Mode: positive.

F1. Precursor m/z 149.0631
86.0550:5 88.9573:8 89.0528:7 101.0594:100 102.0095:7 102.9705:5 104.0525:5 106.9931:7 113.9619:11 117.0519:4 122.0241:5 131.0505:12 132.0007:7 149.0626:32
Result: Likely formula C6H12O2S ([M+H]+, ion C6H13O2S+). (p = 0.86). It comes off at 1.2 min.
Peaks: 101.0594 C5H9O2+ loss of CH4S | 149.0626 precursor
Possible structures for C6H12O2S [M+H]+ (probability): CCOC(=O)CCSC (22%) | S-methyl 4-hydroxypentanethioate, CSC(=O)CCC(C)O (7%) | S-methyl 3-hydroxypentanethioate, CCC(O)CC(=O)SC (7%) | other (64%)

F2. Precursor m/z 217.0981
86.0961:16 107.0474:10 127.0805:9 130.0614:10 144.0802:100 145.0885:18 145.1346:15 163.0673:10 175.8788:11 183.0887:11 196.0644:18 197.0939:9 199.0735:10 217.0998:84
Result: Small ions: 144.0802 C10H10N+. Formula candidates: C12H13N2O2+ (29% of fragment height). It comes off at 1.4 min.

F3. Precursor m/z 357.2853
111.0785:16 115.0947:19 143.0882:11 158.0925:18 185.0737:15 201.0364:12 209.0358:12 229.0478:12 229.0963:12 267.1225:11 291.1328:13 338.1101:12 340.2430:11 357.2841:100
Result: Best ion formula, uncertain: C18H37N4O3+. A better scan would help confirm this. It comes off at 3.3 min.

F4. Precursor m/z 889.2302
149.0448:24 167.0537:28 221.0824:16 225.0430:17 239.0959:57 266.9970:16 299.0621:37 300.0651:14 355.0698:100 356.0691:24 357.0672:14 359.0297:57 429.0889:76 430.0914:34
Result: Reads as siloxane background ion. (p = 0.95). It comes off at 7.0 min.

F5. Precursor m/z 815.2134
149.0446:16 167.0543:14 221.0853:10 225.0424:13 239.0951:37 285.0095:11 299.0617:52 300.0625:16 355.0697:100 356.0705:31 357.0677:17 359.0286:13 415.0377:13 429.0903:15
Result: Reads as siloxane background ion. (p = 0.95). It comes off at 8.1 min.

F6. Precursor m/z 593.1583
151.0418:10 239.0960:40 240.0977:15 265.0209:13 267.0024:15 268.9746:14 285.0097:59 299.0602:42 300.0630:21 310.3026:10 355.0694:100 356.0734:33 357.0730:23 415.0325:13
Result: Reads as siloxane background ion. (p = 0.95). It comes off at 8.6 min.

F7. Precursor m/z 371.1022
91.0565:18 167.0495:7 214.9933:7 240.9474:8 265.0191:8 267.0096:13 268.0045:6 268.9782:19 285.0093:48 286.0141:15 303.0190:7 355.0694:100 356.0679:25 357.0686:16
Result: Reads as siloxane background ion. (p = 0.95). It comes off at 9.0 min.

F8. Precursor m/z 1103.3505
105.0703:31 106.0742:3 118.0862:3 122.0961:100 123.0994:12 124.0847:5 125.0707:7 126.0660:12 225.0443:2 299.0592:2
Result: Small ions: 122.0961 C8H12N+, 105.0703 C8H9+. It comes off at 9.0 min.

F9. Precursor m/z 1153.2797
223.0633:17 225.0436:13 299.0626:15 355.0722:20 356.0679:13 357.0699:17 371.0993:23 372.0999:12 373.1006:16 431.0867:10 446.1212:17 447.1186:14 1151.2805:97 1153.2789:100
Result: Reads as siloxane background ion. A better scan would help confirm this. (p = 0.93). It comes off at 9.8 min.

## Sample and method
Organism listed for the study: Homo sapiens
Acquired on: maXis
Preparation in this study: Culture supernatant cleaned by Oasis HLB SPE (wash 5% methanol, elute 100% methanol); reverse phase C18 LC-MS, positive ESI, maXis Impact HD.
Medium: tryptic soy broth
Method: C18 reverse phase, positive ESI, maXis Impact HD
Strain: Enterococcus faecium ERV165
Setting: anaerobic
Material: culture supernatant
Extract: SPE, 100% methanol elution
Dataset: HMP cultures full set
Tags: bacteria, cultures, gut
